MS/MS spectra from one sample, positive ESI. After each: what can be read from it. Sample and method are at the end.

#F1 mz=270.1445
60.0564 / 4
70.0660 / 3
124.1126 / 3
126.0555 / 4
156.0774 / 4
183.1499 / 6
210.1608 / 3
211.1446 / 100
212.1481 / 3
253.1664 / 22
Best ion formula, uncertain: C12H20N3O4+. A better scan would help confirm this. Confidence 0.73. Elutes at 360 s.
Peak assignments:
211.1446 C11H19N2O2+ (loss of CHNO2)
183.1499 C10H19N2O+ (loss of C2HNO3)
Structure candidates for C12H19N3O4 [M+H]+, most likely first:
Pro-Pro-Gly, O=C(O)CNC(=O)C1CCCN1C(=O)C1CCCN1 14%
other 86%

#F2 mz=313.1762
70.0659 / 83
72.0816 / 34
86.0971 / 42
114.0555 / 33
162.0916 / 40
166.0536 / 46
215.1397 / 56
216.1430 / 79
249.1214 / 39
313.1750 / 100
By mass alone: 114.0555 C5H8NO2+, 86.0971 C5H12N+, 72.0816 C4H10N+, 70.0659 C4H8N+. Elutes at 360 s.

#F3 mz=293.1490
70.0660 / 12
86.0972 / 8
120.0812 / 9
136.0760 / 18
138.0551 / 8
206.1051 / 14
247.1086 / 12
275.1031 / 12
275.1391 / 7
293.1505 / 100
Best ion formula, uncertain: C15H21N2O4+. Confidence 0.90. Elutes at 360 s.
Peak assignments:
293.1505 C15H21N2O4+ (precursor)
247.1086 C13H15N2O3+ (loss of C2H6O)
206.1051 C11H14N2O2+•
138.0551 C7H8NO2+
136.0760 C8H10NO+
120.0812 C8H10N+
86.0972 C5H12N+
70.0660 C4H8N+

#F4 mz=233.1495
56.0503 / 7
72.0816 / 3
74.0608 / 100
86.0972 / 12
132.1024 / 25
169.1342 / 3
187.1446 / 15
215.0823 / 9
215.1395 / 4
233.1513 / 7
Ion C10H21N2O4+, likely [M+H]+ of C10H20N2O4; structure open. Confidence 0.99. Elutes at 361 s.
Peak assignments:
233.1513 C10H21N2O4+ (precursor)
187.1446 C9H19N2O2+ (loss of CH2O2)
132.1024 C6H14NO2+
86.0972 C5H12N+
74.0608 C3H8NO+
56.0503 C3H6N+
Structure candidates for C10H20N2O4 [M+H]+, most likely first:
Threonylleucine, CC(C)CC(NC(=O)C(N)C(C)O)C(=O)O 30%
Thr-Ile, CCC(C)C(NC(=O)C(N)C(C)O)C(=O)O 10%
other 60%

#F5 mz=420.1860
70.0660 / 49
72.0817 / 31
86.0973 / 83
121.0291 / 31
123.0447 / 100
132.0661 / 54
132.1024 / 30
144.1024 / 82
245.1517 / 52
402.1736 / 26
By mass alone: 144.1024 C7H14NO2+, 132.1024 C6H14NO2+, 132.0661 C5H10NO3+, 123.0447 C7H7O2+, 86.0973 C5H12N+, 72.0817 C4H10N+, 70.0660 C4H8N+. Elutes at 361 s.

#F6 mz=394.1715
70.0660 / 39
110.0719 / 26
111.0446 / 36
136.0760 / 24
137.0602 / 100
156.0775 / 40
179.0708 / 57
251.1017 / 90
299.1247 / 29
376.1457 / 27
Precursor loses C12H20O10 to 70.0660. By mass alone: 156.0775 C6H10N3O2+, 136.0760 C8H10NO+, 111.0446 C6H7O2+, 110.0719 C5H8N3+, 70.0660 C4H8N+. Formula candidates: C17H24N5O6+, score 0.26. Elutes at 361 s.

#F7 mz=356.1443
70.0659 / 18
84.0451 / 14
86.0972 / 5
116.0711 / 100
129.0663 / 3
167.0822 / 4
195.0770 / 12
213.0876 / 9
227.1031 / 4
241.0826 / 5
Ion C15H22N3O7+, likely [M+H]+ of C15H21N3O7; structure open. Confidence 0.72. Elutes at 361 s.
Peak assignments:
241.0826 C10H13N2O5+
227.1031 C10H15N2O4+
213.0876 C9H13N2O4+
195.0770 C9H11N2O3+
167.0822 C8H11N2O2+
116.0711 C5H10NO2+
86.0972 C5H12N+
84.0451 C4H6NO+
70.0659 C4H8N+
Structure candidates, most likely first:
Glu-Glu-Pro, NC(CCC(=O)O)C(=O)NC(CCC(=O)O)C(=O)N1CCCC1C(=O)O as [M+H-H2O]+ 18%
O=C(O)CCC(NC(=O)C1CCC(=O)N1)C(=O)N1CCCC1C(=O)O as [M+H]+ (in silico) 13%
other 69%

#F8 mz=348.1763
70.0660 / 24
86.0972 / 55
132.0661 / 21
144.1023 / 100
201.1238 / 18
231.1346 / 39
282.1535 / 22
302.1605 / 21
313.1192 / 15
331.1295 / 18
By mass alone: 144.1023 C7H14NO2+, 132.0661 C5H10NO3+, 86.0972 C5H12N+, 70.0660 C4H8N+. Formula candidates: C14H26N3O7+, score 0.37. Elutes at 361 s.

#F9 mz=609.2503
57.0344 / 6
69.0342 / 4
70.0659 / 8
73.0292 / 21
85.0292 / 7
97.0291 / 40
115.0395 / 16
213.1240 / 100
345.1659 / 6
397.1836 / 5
By mass alone: 115.0395 C5H7O3+, 97.0291 C5H5O2+, 85.0292 C4H5O2+, 73.0292 C3H5O2+, 70.0659 C4H8N+. Elutes at 361 s.

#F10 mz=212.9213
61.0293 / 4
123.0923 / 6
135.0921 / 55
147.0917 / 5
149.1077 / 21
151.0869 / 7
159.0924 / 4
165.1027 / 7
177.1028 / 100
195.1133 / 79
No confident match or formula. Elutes at 362 s.

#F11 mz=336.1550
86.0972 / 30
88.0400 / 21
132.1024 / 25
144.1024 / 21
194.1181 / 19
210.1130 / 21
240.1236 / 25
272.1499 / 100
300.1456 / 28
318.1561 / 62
By mass alone: 144.1024 C7H14NO2+, 132.1024 C6H14NO2+, 88.0400 C3H6NO2+, 86.0972 C5H12N+. Elutes at 362 s.

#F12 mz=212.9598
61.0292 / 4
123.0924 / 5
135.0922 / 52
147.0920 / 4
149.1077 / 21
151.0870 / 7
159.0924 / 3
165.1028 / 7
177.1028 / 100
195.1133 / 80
No annotation. Elutes at 362 s.

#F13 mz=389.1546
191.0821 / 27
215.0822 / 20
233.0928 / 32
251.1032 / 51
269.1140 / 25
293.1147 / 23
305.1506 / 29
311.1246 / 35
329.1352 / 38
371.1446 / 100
Precursor loses C2H4O2 to 329.1352. Elutes at 362 s.

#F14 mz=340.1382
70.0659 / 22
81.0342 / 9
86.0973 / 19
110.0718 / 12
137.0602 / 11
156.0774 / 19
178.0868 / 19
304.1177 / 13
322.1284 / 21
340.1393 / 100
Best ion formula, uncertain: C16H22NO7+. A better scan would help confirm this. Confidence 0.81. Elutes at 362 s.
Peak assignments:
340.1393 C16H22NO7+ (precursor)
178.0868 C10H12NO2+
137.0602 C8H9O2+
86.0973 C5H12N+
81.0342 C5H5O+
70.0659 C4H8N+

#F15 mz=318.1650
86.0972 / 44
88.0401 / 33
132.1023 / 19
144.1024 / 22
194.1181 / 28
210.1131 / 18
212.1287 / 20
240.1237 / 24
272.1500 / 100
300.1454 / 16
By mass alone: 144.1024 C7H14NO2+, 132.1023 C6H14NO2+, 88.0401 C3H6NO2+, 86.0972 C5H12N+. Formula candidates: C13H24N3O6+, score 0.11. Elutes at 362 s.

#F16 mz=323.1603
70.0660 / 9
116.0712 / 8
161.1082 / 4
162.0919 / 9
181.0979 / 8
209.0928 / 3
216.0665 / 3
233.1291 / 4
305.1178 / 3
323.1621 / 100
Best ion formula, uncertain: C16H23N2O5+. Confidence 0.85. Elutes at 363 s.
Peak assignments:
323.1621 C16H23N2O5+ (precursor)
233.1291 C13H17N2O2+ (loss of C3H6O3)
209.0928 C10H13N2O3+
181.0979 C9H13N2O2+
162.0919 C10H12NO+
161.1082 C10H13N2+
116.0712 C5H10NO2+
70.0660 C4H8N+

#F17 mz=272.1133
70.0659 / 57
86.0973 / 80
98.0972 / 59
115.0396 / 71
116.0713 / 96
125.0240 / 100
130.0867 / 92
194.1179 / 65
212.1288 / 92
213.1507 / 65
Best ion formula, uncertain: C12H18NO6+. Another ion of the same compound would help confirm this. Confidence 0.67. Elutes at 363 s.
Peak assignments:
194.1179 C11H16NO2+ (loss of CH2O4)
130.0867 C6H12NO2+
125.0240 C6H5O3+
116.0713 C5H10NO2+
115.0396 C5H7O3+
98.0972 C6H12N+
86.0973 C5H12N+
70.0659 C4H8N+

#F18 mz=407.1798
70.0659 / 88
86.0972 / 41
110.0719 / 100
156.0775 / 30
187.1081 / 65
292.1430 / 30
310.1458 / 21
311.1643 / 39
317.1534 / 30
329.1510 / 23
By mass alone: 156.0775 C6H10N3O2+, 110.0719 C5H8N3+, 86.0972 C5H12N+, 70.0659 C4H8N+. Elutes at 363 s.

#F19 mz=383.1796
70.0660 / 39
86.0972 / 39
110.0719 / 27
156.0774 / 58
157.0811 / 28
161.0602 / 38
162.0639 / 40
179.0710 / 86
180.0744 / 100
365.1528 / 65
By mass alone: 156.0774 C6H10N3O2+, 110.0719 C5H8N3+, 86.0972 C5H12N+, 70.0660 C4H8N+. Elutes at 363 s.

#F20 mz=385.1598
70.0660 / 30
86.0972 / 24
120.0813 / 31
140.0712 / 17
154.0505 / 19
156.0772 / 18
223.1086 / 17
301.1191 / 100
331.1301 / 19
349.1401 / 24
Precursor loses 2 H2O to 349.1401, 3 H2O to 331.1301, C6H10O5 to 223.1086. By mass alone: 156.0772 C6H10N3O2+, 154.0505 C7H8NO3+, 140.0712 C7H10NO2+, 120.0813 C8H10N+, 86.0972 C5H12N+, 70.0660 C4H8N+. Formula candidates: C17H25N2O8+, score 0.37. Elutes at 363 s.

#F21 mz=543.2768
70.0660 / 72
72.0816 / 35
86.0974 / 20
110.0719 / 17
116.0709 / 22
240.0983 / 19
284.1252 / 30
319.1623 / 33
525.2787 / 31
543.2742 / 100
By mass alone: 116.0709 C5H10NO2+, 110.0719 C5H8N3+, 86.0974 C5H12N+, 72.0816 C4H10N+, 70.0660 C4H8N+. Elutes at 363 s.

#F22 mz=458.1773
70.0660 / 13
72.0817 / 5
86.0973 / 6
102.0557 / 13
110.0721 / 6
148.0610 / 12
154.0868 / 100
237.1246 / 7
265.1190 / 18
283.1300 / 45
Best ion formula, uncertain: C19H28N3O10+. Confidence 0.52. Elutes at 364 s.
Peak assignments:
283.1300 C13H19N2O5+
265.1190 C13H17N2O4+
237.1246 C12H17N2O3+
154.0868 C8H12NO2+
148.0610 C5H10NO4+
110.0721 C5H8N3+
102.0557 C4H8NO2+
86.0973 C5H12N+
72.0817 C4H10N+
70.0660 C4H8N+

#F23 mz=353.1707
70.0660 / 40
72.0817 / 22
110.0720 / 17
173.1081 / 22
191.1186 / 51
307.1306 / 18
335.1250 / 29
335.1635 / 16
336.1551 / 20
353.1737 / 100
Best ion formula, uncertain: C17H25N2O6+. Confidence 0.78. Elutes at 364 s.
Peak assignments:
353.1737 C17H25N2O6+ (precursor)
307.1306 C15H19N2O5+ (loss of C2H6O)
191.1186 C11H15N2O+
173.1081 C11H13N2+
72.0817 C4H10N+
70.0660 C4H8N+

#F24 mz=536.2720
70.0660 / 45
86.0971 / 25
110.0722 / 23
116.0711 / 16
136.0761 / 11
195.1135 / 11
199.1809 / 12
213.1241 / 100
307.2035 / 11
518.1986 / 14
By mass alone: 136.0761 C8H10NO+, 116.0711 C5H10NO2+, 110.0722 C5H8N3+, 86.0971 C5H12N+, 70.0660 C4H8N+. Elutes at 364 s.

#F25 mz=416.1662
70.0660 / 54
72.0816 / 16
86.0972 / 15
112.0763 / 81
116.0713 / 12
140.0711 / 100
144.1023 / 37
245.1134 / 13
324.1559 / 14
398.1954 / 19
Best ion formula, uncertain: C17H26N3O9+. Confidence 0.56. Elutes at 364 s.
Peak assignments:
324.1559 C15H22N3O5+ (loss of C2H4O4)
245.1134 C10H17N2O5+
144.1023 C7H14NO2+
140.0711 C7H10NO2+
116.0713 C5H10NO2+
112.0763 C6H10NO+
86.0972 C5H12N+
72.0816 C4H10N+
70.0660 C4H8N+

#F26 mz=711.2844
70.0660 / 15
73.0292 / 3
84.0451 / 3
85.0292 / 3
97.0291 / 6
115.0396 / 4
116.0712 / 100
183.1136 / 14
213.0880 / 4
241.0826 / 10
By mass alone: 116.0712 C5H10NO2+, 97.0291 C5H5O2+, 70.0660 C4H8N+. Elutes at 364 s.

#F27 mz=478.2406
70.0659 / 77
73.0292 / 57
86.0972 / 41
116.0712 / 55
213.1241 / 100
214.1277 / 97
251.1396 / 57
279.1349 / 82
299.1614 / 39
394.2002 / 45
By mass alone: 116.0712 C5H10NO2+, 86.0972 C5H12N+, 73.0292 C3H5O2+, 70.0659 C4H8N+. Elutes at 364 s.

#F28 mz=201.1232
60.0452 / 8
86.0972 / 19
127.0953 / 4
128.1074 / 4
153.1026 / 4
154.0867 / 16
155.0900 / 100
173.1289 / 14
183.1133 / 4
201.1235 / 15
Composition C9H17N2O3+; not identified further. Some main peaks are unassigned, so the spectrum may be mixed. Elutes at 364 s.

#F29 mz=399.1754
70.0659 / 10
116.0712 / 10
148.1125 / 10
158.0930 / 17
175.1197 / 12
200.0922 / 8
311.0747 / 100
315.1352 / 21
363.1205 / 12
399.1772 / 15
By mass alone: 158.0930 C6H12N3O2+, 148.1125 C10H14N+, 116.0712 C5H10NO2+, 70.0659 C4H8N+. Elutes at 364 s.

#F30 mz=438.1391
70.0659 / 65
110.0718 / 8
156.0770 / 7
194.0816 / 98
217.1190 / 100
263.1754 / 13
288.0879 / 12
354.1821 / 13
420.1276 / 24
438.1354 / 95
By mass alone: 156.0770 C6H10N3O2+, 110.0718 C5H8N3+, 70.0659 C4H8N+. Elutes at 364 s.

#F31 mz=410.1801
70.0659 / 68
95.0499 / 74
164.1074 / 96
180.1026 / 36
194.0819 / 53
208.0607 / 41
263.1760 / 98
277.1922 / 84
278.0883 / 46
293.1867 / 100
By mass alone: 164.1074 C10H14NO+, 95.0499 C6H7O+, 70.0659 C4H8N+. Elutes at 364 s.

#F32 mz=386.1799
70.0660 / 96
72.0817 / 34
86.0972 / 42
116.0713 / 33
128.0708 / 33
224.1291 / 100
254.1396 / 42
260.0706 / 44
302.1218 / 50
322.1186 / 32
Precursor loses C5H8O4 to 254.1396, C6H10O5 to 224.1291. By mass alone: 128.0708 C6H10NO2+, 116.0713 C5H10NO2+, 86.0972 C5H12N+, 72.0817 C4H10N+, 70.0660 C4H8N+. Elutes at 364 s.

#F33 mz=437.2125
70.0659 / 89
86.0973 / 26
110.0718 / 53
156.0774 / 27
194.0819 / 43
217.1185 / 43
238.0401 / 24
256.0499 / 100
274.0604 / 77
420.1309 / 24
By mass alone: 156.0774 C6H10N3O2+, 110.0718 C5H8N3+, 86.0973 C5H12N+, 70.0659 C4H8N+. Elutes at 364 s.

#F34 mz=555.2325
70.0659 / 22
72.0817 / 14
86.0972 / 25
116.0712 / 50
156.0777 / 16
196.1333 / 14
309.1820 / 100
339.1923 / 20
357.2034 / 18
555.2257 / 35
By mass alone: 156.0777 C6H10N3O2+, 116.0712 C5H10NO2+, 86.0972 C5H12N+, 72.0817 C4H10N+, 70.0659 C4H8N+. Elutes at 365 s.

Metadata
Source given for the study: cereal vinegar sediment (food)
MS platform: Q Exactive HF-X
This injection: method: positive mode, HSS T3, Q Exactive HF-X; material: cereal vinegar sediment; extract: 80% methanol
Data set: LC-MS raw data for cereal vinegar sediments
Tags: cereal vinegar sediment, LC-MS
Accession: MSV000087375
